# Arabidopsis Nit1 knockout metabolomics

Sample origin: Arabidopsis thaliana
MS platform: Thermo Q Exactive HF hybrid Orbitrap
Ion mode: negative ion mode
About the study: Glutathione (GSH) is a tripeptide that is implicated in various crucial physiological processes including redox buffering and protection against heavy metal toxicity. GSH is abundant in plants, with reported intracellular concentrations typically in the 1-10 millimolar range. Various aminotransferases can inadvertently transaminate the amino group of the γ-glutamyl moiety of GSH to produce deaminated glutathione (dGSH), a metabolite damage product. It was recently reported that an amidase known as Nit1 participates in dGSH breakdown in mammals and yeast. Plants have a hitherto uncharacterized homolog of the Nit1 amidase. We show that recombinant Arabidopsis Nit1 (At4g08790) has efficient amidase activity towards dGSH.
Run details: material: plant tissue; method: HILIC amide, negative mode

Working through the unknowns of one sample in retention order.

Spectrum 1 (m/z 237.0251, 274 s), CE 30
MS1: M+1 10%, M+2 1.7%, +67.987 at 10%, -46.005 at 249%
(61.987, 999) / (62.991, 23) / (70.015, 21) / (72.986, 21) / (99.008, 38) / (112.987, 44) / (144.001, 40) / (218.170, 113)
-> Reads as inorganic or metal-containing ion. (p = 0.80)

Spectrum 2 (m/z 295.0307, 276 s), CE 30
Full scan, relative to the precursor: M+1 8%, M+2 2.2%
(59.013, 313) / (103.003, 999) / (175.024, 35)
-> Ion formula probably C9H11O11-. This scan alone may not settle the call. (p = 0.83).
Ranked candidates for C9H12O11 [M-H]-: 0.17 O=COC1OC(OC(C(=O)O)C(=O)O)C(O)C(O)C1O; 0.07 O=C1OC(O)(CO)C(=O)OC(O)(CO)C(=O)OC1CO; 0.76 none of these
Annotated peaks: 59.013 C2H3O2-; 103.003 C3H3O4- (loss of C6H8O7)

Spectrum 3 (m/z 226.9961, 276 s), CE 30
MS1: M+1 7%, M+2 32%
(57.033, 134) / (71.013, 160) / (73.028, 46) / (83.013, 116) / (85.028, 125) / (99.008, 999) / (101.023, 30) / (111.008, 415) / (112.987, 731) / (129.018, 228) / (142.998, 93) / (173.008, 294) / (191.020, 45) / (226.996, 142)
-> C6H8ClO7-; most likely C6H9ClO7 as [M-H]-. No structure assigned. (p = 0.81).
Ranked candidates: 0.08 O=C1OC(C(O)CO)C2(O)OC12O as [M+Cl]-; 0.07 5-[(1S)-1,2-dihydroxyethyl]-4-hydroperoxyoxolane-2,3-dione, O=C1OC(C(O)CO)C(OO)C1=O as [M+Cl]-; 0.06 5-[(1S)-1,2-dihydroxyethyl]-3,3-dihydroxyoxolane-2,4-dione, O=C1OC(C(O)CO)C(=O)C1(O)O as [M+Cl]-; 0.04 O=C(O)C(O)C(O)C(Cl)C(O)C(=O)O as [M-H]- (in silico); 0.75 none of these
Annotated peaks: 57.033 C3H5O- (loss of C3H3ClO6); 71.013 C3H3O2- (loss of C3H5ClO5); 73.028 C3H5O2- (loss of C3H3ClO5); 83.013 C4H3O2- (loss of C2H5ClO5); 85.028 C4H5O2- (loss of C2H3ClO5); 99.008 C4H3O3- (loss of C2H5ClO4); 111.008 C5H3O3- (loss of CH5ClO4); 112.987 C4HO4- (loss of C2H7ClO3); 129.018 C5H5O4- (loss of CH3ClO3); 142.998 C5H3O5- (loss of CH5ClO2); 173.008 C6H5O6- (loss of H3ClO); 226.996 C6H8ClO7- precursor

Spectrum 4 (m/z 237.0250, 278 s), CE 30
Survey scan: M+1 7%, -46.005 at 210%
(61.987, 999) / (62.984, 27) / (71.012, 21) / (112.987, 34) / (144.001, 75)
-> Reads as inorganic or metal-containing ion. (p = 0.80)

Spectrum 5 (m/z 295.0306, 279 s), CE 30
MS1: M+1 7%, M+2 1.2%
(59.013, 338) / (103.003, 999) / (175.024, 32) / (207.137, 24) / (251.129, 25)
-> Ion formula probably C9H11O11-. This scan alone may not settle the call. (p = 0.83).
Ranked candidates for C9H12O11 [M-H]-: 0.17 O=COC1OC(OC(C(=O)O)C(=O)O)C(O)C(O)C1O; 0.07 O=C1OC(O)(CO)C(=O)OC(O)(CO)C(=O)OC1CO; 0.76 none of these
Annotated peaks: 59.013 C2H3O2-; 103.003 C3H3O4- (loss of C6H8O7)

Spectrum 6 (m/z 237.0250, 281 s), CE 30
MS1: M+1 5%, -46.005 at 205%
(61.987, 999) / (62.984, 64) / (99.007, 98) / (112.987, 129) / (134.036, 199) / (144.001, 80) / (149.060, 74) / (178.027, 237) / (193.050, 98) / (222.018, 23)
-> Ion formula C7H9O9-; adduct and structure open. Another ion of the same compound would help confirm this. Some main peaks are unassigned, so the spectrum may be mixed.

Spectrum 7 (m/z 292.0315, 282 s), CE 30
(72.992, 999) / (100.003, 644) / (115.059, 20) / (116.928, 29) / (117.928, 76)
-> Formula candidates: C9H10NO10- (68% of fragment height); C10H14NO5S2- (73% of fragment height). If right, neutral C9H11NO10, [M-H]-. Assuming C9H10NO10-: fragments: 100.003 C3H2NO3-, 72.992 C2HO3-.

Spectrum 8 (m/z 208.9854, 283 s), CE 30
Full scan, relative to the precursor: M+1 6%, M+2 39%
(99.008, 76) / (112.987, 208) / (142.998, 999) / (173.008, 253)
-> Tentatively Dehydroascorbic acid, O=C1OC(C(O)CO)C(=O)C1=O (C6H6O6, [M+Cl]-). (p = 0.53).
Ranked candidates for C6H6O6 [M+Cl]-: 0.53 Dehydroascorbic acid, O=C1OC(C(O)CO)C(=O)C1=O; 0.47 none of these
Annotated peaks: 99.008 C4H3O3- (loss of C2H3ClO3); 112.987 C4HO4- (loss of C2H5ClO2); 142.998 C5H3O5- (loss of CH3ClO); 173.008 C6H5O6- (loss of HCl)

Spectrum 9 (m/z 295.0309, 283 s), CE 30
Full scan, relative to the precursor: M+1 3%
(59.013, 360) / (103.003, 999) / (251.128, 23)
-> Ion formula probably C9H11O11-. This scan alone may not settle the call. (p = 0.83).
Ranked candidates for C9H12O11 [M-H]-: 0.17 O=COC1OC(OC(C(=O)O)C(=O)O)C(O)C(O)C1O; 0.07 O=C1OC(O)(CO)C(=O)OC(O)(CO)C(=O)OC1CO; 0.76 none of these
Annotated peaks: 59.013 C2H3O2-; 103.003 C3H3O4- (loss of C6H8O7)

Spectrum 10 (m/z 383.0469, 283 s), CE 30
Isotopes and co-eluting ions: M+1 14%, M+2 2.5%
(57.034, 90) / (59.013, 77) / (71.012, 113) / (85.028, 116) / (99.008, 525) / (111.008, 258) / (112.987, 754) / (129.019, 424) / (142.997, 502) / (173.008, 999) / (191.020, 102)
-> Ion formula probably C12H15O14-. (p = 0.82).
Ranked candidates for C6H8O7 [2M-H]-: 0.19 5-[(1S)-1,2-dihydroxyethyl]-3,4,5-trihydroxyfuran-2-one, O=C1OC(O)(C(O)CO)C(O)=C1O; 0.15 5-[(1S)-1,2-dihydroxyethyl]-3,3-dihydroxyoxolane-2,4-dione, O=C1OC(C(O)CO)C(=O)C1(O)O; 0.05 1-(hydroxymethyl)ethane-1,1,2-tricarboxylic acid, O=C(O)CC(CO)(C(=O)O)C(=O)O; 0.61 none of these
Annotated peaks: 57.034 C3H5O-; 59.013 C2H3O2-; 71.012 C3H3O2-; 85.028 C4H5O2-; 99.008 C4H3O3-; 111.008 C5H3O3-; 112.987 C4HO4-; 129.019 C5H5O4-; 142.997 C5H3O5-; 173.008 C6H5O6-

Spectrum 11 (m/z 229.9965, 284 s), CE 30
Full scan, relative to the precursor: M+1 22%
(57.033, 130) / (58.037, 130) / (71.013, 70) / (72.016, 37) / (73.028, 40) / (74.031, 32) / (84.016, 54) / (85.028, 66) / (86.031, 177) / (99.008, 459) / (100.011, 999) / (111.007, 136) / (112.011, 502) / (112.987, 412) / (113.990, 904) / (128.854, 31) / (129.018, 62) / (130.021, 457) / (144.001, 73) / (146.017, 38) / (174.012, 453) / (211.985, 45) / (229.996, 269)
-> Fragments with one fitting formula: 111.007 C5H3O3-, 99.008 C4H3O3-, 85.028 C4H5O2-, 71.013 C3H3O2-.

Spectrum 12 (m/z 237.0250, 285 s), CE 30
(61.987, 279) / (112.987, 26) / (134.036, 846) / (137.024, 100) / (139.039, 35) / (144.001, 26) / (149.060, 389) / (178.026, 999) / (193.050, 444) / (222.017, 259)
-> Ion formula C7H9O9-; adduct and structure open. Another ion of the same compound would help confirm this. Some main peaks are unassigned, so the spectrum may be mixed. The spectrum may be mixed.

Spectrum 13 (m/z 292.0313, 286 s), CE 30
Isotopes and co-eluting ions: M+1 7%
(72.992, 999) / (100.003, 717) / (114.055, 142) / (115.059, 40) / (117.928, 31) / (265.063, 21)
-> Formula candidates: C9H10NO10- (81% of fragment height). If right, neutral C9H11NO10, [M-H]-. Assuming C9H10NO10-: fragment formulas: 114.055 C5H8NO2-, 100.003 C3H2NO3-, 72.992 C2HO3-.

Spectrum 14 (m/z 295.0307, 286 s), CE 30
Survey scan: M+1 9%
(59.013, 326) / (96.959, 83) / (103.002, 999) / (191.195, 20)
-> Ion formula probably C9H11O11-. This scan alone may not settle the call. (p = 0.75).
Annotated peaks: 59.013 C2H3O2-; 103.002 C3H3O4- (loss of C6H8O7)

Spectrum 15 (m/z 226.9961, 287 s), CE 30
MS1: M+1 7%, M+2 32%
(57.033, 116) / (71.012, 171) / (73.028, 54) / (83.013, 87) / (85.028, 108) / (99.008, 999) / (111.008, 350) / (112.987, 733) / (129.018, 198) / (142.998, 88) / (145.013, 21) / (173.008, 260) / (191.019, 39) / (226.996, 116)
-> C6H8ClO7-; most likely C6H9ClO7 as [M-H]-. No structure assigned. (p = 0.81).
Ranked candidates: 0.08 O=C1OC(C(O)CO)C2(O)OC12O as [M+Cl]-; 0.07 5-[(1S)-1,2-dihydroxyethyl]-4-hydroperoxyoxolane-2,3-dione, O=C1OC(C(O)CO)C(OO)C1=O as [M+Cl]-; 0.06 5-[(1S)-1,2-dihydroxyethyl]-3,3-dihydroxyoxolane-2,4-dione, O=C1OC(C(O)CO)C(=O)C1(O)O as [M+Cl]-; 0.04 O=C(O)C(O)C(O)C(Cl)C(O)C(=O)O as [M-H]- (in silico); 0.75 none of these
Annotated peaks: 57.033 C3H5O- (loss of C3H3ClO6); 71.012 C3H3O2- (loss of C3H5ClO5); 73.028 C3H5O2- (loss of C3H3ClO5); 83.013 C4H3O2- (loss of C2H5ClO5); 85.028 C4H5O2- (loss of C2H3ClO5); 99.008 C4H3O3- (loss of C2H5ClO4); 111.008 C5H3O3- (loss of CH5ClO4); 112.987 C4HO4- (loss of C2H7ClO3); 129.018 C5H5O4- (loss of CH3ClO3); 142.998 C5H3O5- (loss of CH5ClO2); 173.008 C6H5O6- (loss of H3ClO); 226.996 C6H8ClO7- precursor

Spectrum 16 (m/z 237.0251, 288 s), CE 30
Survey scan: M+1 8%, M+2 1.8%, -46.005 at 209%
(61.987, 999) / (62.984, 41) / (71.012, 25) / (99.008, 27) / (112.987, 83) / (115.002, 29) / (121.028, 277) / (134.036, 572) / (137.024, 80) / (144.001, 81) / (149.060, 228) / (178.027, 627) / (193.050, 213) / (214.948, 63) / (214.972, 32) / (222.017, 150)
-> Ion formula C7H9O9-; adduct and structure open. Another ion of the same compound would help confirm this. Some main peaks are unassigned, so the spectrum may be mixed.

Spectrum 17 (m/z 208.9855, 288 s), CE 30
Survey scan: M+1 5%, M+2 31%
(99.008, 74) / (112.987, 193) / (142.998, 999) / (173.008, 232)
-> Tentatively Dehydroascorbic acid, O=C1OC(C(O)CO)C(=O)C1=O (C6H6O6, [M+Cl]-). (p = 0.53).
Ranked candidates for C6H6O6 [M+Cl]-: 0.53 Dehydroascorbic acid, O=C1OC(C(O)CO)C(=O)C1=O; 0.47 none of these
Annotated peaks: 99.008 C4H3O3- (loss of C2H3ClO3); 112.987 C4HO4- (loss of C2H5ClO2); 142.998 C5H3O5- (loss of CH3ClO); 173.008 C6H5O6- (loss of HCl)

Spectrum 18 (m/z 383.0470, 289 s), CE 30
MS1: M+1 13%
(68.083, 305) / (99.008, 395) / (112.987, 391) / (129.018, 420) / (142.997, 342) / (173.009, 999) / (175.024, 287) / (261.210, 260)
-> Ion formula probably C12H15O14-. (p = 0.82).
Ranked candidates for C6H8O7 [2M-H]-: 0.19 5-[(1S)-1,2-dihydroxyethyl]-3,4,5-trihydroxyfuran-2-one, O=C1OC(O)(C(O)CO)C(O)=C1O; 0.15 5-[(1S)-1,2-dihydroxyethyl]-3,3-dihydroxyoxolane-2,4-dione, O=C1OC(C(O)CO)C(=O)C1(O)O; 0.05 1-(hydroxymethyl)ethane-1,1,2-tricarboxylic acid, O=C(O)CC(CO)(C(=O)O)C(=O)O; 0.61 none of these
Annotated peaks: 99.008 C4H3O3-; 112.987 C4HO4-; 129.018 C5H5O4-; 142.997 C5H3O5-; 173.009 C6H5O6-; 175.024 C6H7O6-

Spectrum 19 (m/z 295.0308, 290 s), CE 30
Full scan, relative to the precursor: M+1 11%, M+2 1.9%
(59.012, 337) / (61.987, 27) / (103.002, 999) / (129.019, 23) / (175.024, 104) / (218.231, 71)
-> Ion formula probably C9H11O11-. This scan alone may not settle the call. (p = 0.82).
Ranked candidates for C9H12O11 [M-H]-: 0.16 O=COC1OC(OC(C(=O)O)C(=O)O)C(O)C(O)C1O; 0.07 O=C1OC(O)(CO)C(=O)OC(O)(CO)C(=O)OC1CO; 0.77 none of these
Annotated peaks: 59.012 C2H3O2-; 103.002 C3H3O4- (loss of C6H8O7); 175.024 C6H7O6- (loss of C3H4O5)
